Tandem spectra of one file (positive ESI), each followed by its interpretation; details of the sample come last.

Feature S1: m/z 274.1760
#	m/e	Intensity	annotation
1	129.1008	100	C6H13N2O+
2	175.1196	16
3	239.1508	16
4	128.1048	12
5	120.0785	11
6	130.1017	10
7	185.1024	9
8	238.0707	9
9	195.1114	9	C10H15N2O2+
10	187.1147	9
11	112.0862	8	C5H10N3+
12	185.1312	8
13	113.0714	8	C5H9N2O+
14	110.0718	7
15	159.0889	7
16	146.0623	7
17	167.1169	6	C9H15N2O+
18	168.1268	6
Call: C12H24N3O4+; most likely C12H23N3O4 as [M+H]+. No structure assigned. This scan alone may not settle the call. Confidence 0.72. Retention 3.1 min.
Structure candidates for C12H23N3O4 [M+H]+, most likely first: Gly-Val-Val, CC(C)C(NC(=O)C(NC(=O)CN)C(C)C)C(=O)O (0.11); not listed (0.89)

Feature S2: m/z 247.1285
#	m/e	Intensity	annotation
1	141.1014	100	C7H13N2O+
2	110.0710	63
3	110.0224	34	C5H4NO2+
4	120.0795	33	C8H10N+
5	129.1008	26	C6H13N2O+
6	113.1065	25	C6H13N2+
7	166.0857	21	C9H12NO2+
8	181.0966	20	C9H13N2O2+
9	124.0388	18	C6H6NO2+
10	132.1005	17	C6H14NO2+
11	201.1185	14
12	212.1434	13
13	98.0936	13
14	115.0864	12	C5H11N2O+
15	121.0827	12
16	204.0858	11	C8H14NO5+
17	202.1191	11
18	157.1119	10
Call: Ion formula probably C10H19N2O5+. Class: Carboxylic acids and derivatives. Confidence 0.77. Retention 3.3 min.
Structure candidates for C10H18N2O5 [M+H]+, most likely first: Asp-Ile, CCC(C)C(NC(=O)C(N)CC(=O)O)C(=O)O (0.20); aspartylleucine, CC(C)CC(NC(=O)C(N)CC(=O)O)C(=O)O (0.09); not listed (0.71)

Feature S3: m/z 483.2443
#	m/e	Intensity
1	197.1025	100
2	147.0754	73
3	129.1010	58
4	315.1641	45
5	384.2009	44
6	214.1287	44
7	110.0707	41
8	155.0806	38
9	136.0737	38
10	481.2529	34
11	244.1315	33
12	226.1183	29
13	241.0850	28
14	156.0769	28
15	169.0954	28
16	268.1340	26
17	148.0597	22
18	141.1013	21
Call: Small ions: 155.0806 C7H11N2O2+, 147.0754 C5H11N2O3+, 110.0707 C5H8N3+. Formula candidates: C22H35N4O8+ (81% of fragment height). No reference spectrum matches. Retention 3.3 min.

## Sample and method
MS platform: maXis
Preparation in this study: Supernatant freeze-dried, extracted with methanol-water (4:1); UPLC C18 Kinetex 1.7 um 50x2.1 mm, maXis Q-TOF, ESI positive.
Time: day 7
Run type: medium control
Extract: methanol-water (4:1)
Medium: BHI broth, anaerobic
Dataset: C.acnes and S.aureus BHI coculture
Tags: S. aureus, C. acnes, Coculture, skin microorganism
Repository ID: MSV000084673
